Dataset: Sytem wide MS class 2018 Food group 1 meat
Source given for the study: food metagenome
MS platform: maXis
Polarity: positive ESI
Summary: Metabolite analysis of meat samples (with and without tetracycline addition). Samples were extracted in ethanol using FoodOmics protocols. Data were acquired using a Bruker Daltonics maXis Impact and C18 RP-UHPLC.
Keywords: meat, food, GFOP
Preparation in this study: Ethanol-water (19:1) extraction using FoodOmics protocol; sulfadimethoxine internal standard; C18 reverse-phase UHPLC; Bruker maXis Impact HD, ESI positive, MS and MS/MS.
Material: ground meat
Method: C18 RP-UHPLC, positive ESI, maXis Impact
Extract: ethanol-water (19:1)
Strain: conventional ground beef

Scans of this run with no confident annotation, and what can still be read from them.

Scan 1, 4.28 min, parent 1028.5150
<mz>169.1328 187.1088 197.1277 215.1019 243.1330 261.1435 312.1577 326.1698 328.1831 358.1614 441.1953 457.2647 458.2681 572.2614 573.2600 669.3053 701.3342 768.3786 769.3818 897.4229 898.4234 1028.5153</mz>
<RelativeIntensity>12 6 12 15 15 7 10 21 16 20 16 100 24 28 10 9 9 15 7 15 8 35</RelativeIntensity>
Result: Tentative composition C45H74N9O18+.
Peaks:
  1028.5153 precursor
  261.1435 C11H21N2O5+
  243.1330 C11H19N2O4+
  215.1019 C9H15N2O4+
  197.1277 C10H17N2O2+
  169.1328 C9H17N2O+

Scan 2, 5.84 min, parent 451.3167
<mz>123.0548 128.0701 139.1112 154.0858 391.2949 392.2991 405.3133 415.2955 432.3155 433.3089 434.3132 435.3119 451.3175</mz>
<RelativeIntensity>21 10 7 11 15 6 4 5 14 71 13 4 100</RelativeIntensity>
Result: Tentative composition C25H43N2O5+.

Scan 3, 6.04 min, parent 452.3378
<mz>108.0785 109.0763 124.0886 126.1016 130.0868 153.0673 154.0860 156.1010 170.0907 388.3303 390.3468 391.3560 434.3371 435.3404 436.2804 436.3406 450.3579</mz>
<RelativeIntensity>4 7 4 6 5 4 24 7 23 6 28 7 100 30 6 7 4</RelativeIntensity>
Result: By mass alone: 126.1016 C6H12N3+, 109.0763 C6H9N2+. No confident formula. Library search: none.

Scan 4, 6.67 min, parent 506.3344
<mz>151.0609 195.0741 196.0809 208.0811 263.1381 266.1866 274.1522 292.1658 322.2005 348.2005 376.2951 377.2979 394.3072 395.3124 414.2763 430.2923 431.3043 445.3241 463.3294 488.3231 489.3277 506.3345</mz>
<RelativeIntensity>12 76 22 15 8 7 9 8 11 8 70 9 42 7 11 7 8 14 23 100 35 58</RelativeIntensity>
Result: Mass differences fit H2O to 488.3231, HNCO to 463.3294. No confident formula. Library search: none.

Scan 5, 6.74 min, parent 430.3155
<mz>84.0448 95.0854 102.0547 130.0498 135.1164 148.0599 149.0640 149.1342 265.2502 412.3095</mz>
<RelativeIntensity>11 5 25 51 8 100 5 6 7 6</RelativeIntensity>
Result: Tentatively 2-(12-hydroxyoctadecanoylamino)pentanedioic acid, CCCCCCC(O)CCCCCCCCCCC(=O)NC(CCC(=O)O)C(=O)O or a related isomer (C23H43NO6, [M+H]+). Likely class: Carboxylic acids and derivatives.
Possible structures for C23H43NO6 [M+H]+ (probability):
  2-(12-hydroxyoctadecanoylamino)pentanedioic acid, CCCCCCC(O)CCCCCCCCCCC(=O)NC(CCC(=O)O)C(=O)O: 33%
  3-hydroxyoctadecanoyl glutamic acid, CCCCCCCCCCCCCCCC(O)CC(=O)NC(CCC(=O)O)C(=O)O (in silico): 6%
  something else: 61%
Peaks:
  148.0599 C5H10NO4+
  135.1164 C10H15+
  130.0498 C5H8NO3+
  102.0547 C4H8NO2+
  95.0854 C7H11+
  84.0448 C4H6NO+

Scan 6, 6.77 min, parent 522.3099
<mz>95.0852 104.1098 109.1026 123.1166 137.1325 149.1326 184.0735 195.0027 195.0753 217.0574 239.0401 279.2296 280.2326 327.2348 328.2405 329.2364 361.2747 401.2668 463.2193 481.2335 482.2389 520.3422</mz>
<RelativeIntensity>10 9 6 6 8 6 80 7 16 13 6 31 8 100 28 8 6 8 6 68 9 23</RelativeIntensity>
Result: By mass alone: 149.1326 C11H17+, 137.1325 C10H17+, 123.1166 C9H15+, 95.0852 C7H11+. No confident formula. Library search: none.

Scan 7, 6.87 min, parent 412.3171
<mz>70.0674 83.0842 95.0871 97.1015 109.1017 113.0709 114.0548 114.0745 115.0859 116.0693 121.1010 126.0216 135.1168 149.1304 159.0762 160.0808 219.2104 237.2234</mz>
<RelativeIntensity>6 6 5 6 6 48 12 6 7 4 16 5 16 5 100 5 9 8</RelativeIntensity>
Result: Tentatively the lipid FA 16:1 amide of citrulline (C22H41N3O4, [M+H]+).
Peaks:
  219.2104 C16H27+
  159.0762 C6H11N2O3+
  135.1168 C10H15+
  121.1010 C9H13+
  115.0859 C5H11N2O+
  114.0548 C5H8NO2+
  113.0709 C5H9N2O+
  109.1017 C8H13+
  97.1015 C7H13+

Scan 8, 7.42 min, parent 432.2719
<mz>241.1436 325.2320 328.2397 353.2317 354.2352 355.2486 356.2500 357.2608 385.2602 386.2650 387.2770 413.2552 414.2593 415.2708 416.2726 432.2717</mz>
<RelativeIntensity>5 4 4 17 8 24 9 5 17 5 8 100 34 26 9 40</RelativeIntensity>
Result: Tentative composition C23H39NNaO5+. This scan alone may not settle the call.
Peaks:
  432.2717 precursor
  415.2708 C23H38NNaO4+•
  385.2602 C22H36NNaO3+•
  355.2486 C20H35O5+ (loss of C3H4NNa)
  353.2317 C20H33O5+ (loss of C3H6NNa)
  241.1436 C13H21O4+

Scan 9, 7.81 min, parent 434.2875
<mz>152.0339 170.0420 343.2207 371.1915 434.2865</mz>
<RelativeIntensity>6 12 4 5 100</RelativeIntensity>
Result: Likely formula C23H41NO5 ([M+Na]+, ion C23H41NNaO5+). Likely class: Carboxylic acids and derivatives.
Peaks:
  434.2865 precursor
  170.0420 C5H9NNaO4+
  152.0339 C7H6NO3+

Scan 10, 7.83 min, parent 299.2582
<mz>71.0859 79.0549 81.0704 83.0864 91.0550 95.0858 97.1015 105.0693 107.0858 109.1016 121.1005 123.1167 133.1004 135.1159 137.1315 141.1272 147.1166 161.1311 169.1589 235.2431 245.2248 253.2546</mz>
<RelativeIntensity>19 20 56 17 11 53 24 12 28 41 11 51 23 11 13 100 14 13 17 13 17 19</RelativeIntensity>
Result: Tentatively 10-Oxooctadecanoic acid, CCCCCCCCC(=O)CCCCCCCCC(=O)O (C18H34O3, [M+H]+).
Possible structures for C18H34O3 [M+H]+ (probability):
  10-Oxooctadecanoic acid, CCCCCCCCC(=O)CCCCCCCCC(=O)O: 65%
  something else: 35%
Peaks:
  245.2248 C18H29+ (loss of 3 H2O)
  235.2431 C17H31+ (loss of CH2O2 + H2O)
  169.1589 C11H21O+
  147.1166 C11H15+
  141.1272 C9H17O+
  137.1315 C10H17+
  135.1159 C10H15+
  133.1004 C10H13+
  123.1167 C9H15+
  121.1005 C9H13+
  109.1016 C8H13+
  107.0858 C8H11+
  105.0693 C8H9+
  97.1015 C7H13+
  95.0858 C7H11+
  91.0550 C7H7+
  83.0864 C6H11+
  81.0704 C6H9+
  79.0549 C6H7+
  71.0859 C5H11+
